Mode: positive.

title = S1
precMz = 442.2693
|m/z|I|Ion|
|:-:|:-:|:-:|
|86.097|0.04||
|149.058|0.03||
|205.131|0.06||
|206.117|0.57|C12H16NO2+|
|207.099|0.02||
|207.120|0.05||
|220.133|0.04|C13H18NO2+|
|223.140|0.04||
|276.205|0.06|C16H26N3O+ loss of C9H10O3|
|277.190|0.08|C16H25N2O2+ loss of C9H11NO2|
|294.216|0.09|C16H28N3O2+ loss of C9H8O2|
|425.239|0.07||
|440.242|0.03||
|442.269|1.00|C25H36N3O4+ precursor|
Ion C25H36N3O4+, likely [M+H]+ of C25H35N3O4; structure open. Class: Phenols. (p = 0.83). Eluted at 2.2 min.
Ranked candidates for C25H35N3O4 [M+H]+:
  NCCCCN(CCCNC(=O)CCc1ccc(O)cc1)C(=O)CCc1ccc(O)cc1 (in silico) 11%
  O=C(CCc1ccc(O)cc1)NCCCCNCCCNC(=O)CCc1ccc(O)cc1 (in silico) 5%
  none of these 84%

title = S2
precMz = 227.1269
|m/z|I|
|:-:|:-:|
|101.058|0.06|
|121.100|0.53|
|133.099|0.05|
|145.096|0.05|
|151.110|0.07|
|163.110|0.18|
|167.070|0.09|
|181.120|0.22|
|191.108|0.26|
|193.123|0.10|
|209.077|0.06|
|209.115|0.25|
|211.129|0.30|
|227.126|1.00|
Tentative composition C12H19O4+. Eluted at 2.2 min.

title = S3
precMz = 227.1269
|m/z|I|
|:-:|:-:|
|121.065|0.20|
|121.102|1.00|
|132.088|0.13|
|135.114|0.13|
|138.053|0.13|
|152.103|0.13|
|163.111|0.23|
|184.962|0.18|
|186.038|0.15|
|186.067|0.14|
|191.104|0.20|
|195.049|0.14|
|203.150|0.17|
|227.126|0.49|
Tentative composition C12H19O4+. Eluted at 2.2 min.

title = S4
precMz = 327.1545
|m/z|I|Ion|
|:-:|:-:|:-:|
|136.074|0.19|C8H10NO+ loss of C7H13NO5|
|164.070|0.62|C9H10NO2+ loss of C6H13NO4|
|165.071|0.08||
|182.080|1.00|C9H12NO3+ loss of C6H11NO3|
|183.083|0.15||
|224.127|0.14|C12H18NO3+ loss of C3H5NO3|
|250.109|0.19||
|264.121|0.10|C14H18NO4+ loss of CH5NO2|
|267.134|0.35||
|274.107|0.11|C15H16NO4+ loss of 2 H2O + NH3|
|291.126|0.07||
|292.116|0.24|C15H18NO5+ loss of H2O + NH3|
|325.169|0.09||
|327.153|0.11|C15H23N2O6+ precursor|
Tentative composition C15H23N2O6+. This spectrum alone may not be enough to confirm it. (p = 0.69). Eluted at 2.3 min.

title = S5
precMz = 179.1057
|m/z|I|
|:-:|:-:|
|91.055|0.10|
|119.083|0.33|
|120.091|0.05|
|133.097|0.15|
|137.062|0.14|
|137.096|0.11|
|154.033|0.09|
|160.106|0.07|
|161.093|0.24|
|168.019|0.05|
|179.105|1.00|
Composition C11H15O2+; not identified further. Possibly formed in the source. Eluted at 2.2 min.

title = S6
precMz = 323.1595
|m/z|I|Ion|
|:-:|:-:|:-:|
|122.063|0.02||
|124.075|0.20|C7H10NO+ loss of C9H13NO4|
|136.074|0.25|C8H10NO+ loss of C8H13NO4|
|138.089|0.02||
|164.070|1.00|C9H10NO2+ loss of C7H13NO3|
|165.072|0.07||
|182.079|0.76||
|183.085|0.17||
|189.086|0.02||
|277.097|0.05||
|303.136|0.02||
|306.138|0.05||
|321.170|0.04||
|323.159|0.17|C16H23N2O5+ precursor|
Ion C16H23N2O5+, likely [M+H]+ of C16H22N2O5; structure open. This scan alone may not settle the call. (p = 0.74). Eluted at 2.3 min.

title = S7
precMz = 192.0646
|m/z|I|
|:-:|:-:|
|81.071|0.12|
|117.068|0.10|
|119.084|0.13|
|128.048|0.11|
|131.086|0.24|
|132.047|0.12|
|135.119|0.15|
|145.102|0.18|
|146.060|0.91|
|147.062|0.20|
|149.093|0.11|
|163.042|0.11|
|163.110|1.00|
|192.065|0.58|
Composition C10H10NO3+; not identified further. This scan alone may not settle the call. Eluted at 2.1 min.

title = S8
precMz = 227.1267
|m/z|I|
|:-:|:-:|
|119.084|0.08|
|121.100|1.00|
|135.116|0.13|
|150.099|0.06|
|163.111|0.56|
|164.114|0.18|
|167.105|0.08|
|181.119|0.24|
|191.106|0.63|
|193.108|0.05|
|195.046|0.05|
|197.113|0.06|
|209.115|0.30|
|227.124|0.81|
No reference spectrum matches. Candidate ion formulas, none certain: C12H19O4+ 0.93. Top candidate: [M+H]+ of C12H18O4. Under C12H19O4+: main product ions: 191.106 C12H15O2+, 167.105 C10H15O2+, 163.111 C11H15O+, 135.116 C10H15+, 121.100 C9H13+, 119.084 C9H11+. Mass differences fit H2O to 209.115, 2 H2O to 191.106, CH2O2 + H2O to 163.111. Eluted at 2.1 min.

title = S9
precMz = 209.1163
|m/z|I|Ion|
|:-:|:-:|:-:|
|93.068|0.12||
|119.085|0.20|C9H11+ loss of C3H6O3|
|121.063|1.00||
|121.100|0.87|C9H13+ loss of C3H4O3|
|131.084|0.15||
|135.081|0.09||
|145.098|0.10||
|163.119|0.15||
|167.069|0.19|C9H11O3+ loss of C3H6|
|181.123|0.09||
|182.065|0.09||
|185.129|0.12||
|191.106|0.40|C12H15O2+ loss of H2O|
|209.118|0.43|C12H17O3+ precursor|
Composition C12H17O3+; not identified further. (p = 0.92). Eluted at 2.1 min.

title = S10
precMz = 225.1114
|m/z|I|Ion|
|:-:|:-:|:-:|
|117.063|0.10||
|119.085|0.48|C9H11+ loss of C3H6O4|
|120.088|0.22||
|125.058|0.11|C7H9O2+ loss of C5H8O2|
|133.101|0.15|C10H13+ loss of C2H4O4|
|137.095|0.16|C9H13O+ loss of C3H4O3|
|149.059|0.17|C9H9O2+ loss of C3H8O2|
|161.093|0.44||
|165.089|0.73|C10H13O2+ loss of C2H4O2|
|179.105|1.00|C11H15O2+ loss of CH2O2|
|180.114|0.20|C11H16O2+•|
|189.089|0.17|C12H13O2+ loss of 2 H2O|
|197.052|0.09||
|207.100|0.22|C12H15O3+ loss of H2O|
Composition C12H17O4+; not identified further. This scan alone may not settle the call. (p = 0.98). Eluted at 2.2 min.

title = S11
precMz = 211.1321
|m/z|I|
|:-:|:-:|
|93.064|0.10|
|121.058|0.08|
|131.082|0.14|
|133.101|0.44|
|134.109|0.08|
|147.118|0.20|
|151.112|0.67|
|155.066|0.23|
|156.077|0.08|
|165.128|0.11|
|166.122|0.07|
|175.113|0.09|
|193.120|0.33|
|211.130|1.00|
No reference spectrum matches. No formula scored well. By mass alone: 166.122 C10H16NO+, 133.101 C10H13+. Eluted at 2.2 min.

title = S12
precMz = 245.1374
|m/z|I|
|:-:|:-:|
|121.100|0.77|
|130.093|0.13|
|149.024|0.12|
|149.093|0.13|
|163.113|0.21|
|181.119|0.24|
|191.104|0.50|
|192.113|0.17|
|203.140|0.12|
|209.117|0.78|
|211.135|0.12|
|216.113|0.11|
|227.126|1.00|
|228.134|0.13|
Composition C12H21O5+; not identified further. Eluted at 2.1 min.

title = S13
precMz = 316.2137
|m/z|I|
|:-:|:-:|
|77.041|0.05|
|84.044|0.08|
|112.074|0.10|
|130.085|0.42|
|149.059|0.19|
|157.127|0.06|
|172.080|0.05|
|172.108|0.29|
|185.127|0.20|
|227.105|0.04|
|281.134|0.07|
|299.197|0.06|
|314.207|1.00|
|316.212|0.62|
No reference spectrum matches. No formula scored well. By mass alone: 84.044 C4H6NO+. Eluted at 2.2 min.

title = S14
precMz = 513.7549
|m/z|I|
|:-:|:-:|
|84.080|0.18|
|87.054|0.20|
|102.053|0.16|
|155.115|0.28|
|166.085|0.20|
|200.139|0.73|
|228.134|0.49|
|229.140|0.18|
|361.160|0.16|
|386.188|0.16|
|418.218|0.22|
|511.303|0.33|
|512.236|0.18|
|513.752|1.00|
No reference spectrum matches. No formula scored well. By mass alone: 84.080 C5H10N+. Eluted at 2.3 min.

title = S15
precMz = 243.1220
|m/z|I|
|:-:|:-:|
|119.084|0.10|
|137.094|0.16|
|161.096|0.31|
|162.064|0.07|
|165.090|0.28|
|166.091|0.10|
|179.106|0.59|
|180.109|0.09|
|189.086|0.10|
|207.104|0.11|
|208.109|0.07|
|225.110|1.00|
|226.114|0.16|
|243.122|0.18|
Composition C12H19O5+; not identified further. Another ion of the same compound would help confirm this. Eluted at 2.2 min.

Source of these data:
Sample origin: Mus musculus
Acquired on: maXis
Treatment: poly I:C, no Streptococcus
Material: feces
Data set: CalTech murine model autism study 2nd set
